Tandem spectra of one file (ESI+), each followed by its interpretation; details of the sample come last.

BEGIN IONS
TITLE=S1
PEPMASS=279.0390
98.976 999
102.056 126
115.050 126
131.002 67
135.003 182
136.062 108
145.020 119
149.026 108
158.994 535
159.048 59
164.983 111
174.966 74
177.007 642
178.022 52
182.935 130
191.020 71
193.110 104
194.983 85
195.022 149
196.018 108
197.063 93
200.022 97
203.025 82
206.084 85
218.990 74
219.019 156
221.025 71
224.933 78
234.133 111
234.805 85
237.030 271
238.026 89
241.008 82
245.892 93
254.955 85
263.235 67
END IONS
Mass differences fit C6H12O6 to 98.976. By mass alone: 115.050 C4H7N2O2+, 102.056 C4H8NO2+. tR 85 s.

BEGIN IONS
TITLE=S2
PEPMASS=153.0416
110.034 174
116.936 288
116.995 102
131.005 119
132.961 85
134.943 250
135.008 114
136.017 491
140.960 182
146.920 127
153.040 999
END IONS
Tentative composition C5H5N4O2+. This scan alone may not settle the call. tR 98 s.

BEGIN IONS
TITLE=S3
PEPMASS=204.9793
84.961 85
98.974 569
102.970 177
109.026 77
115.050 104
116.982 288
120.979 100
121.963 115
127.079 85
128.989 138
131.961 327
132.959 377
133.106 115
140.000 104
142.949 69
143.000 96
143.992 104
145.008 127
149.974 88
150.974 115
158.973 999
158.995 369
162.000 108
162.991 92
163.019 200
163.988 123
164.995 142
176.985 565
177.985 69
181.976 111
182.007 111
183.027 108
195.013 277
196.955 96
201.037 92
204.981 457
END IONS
Mass differences fit CO to 176.985, CH2O2 to 158.973. tR 95 s.

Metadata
Species: Mus musculus
Instrument: Bruker impact HD (Q-TOF)
Study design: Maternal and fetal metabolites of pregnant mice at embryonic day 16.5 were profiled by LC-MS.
Run details: time: embryonic day 16.5
Title: Maternal and fetal metabolites GF/SPF E16.5 (mouse)
Tags: Fetomaternal, Germ-Free, Pregnancy, Microbiome
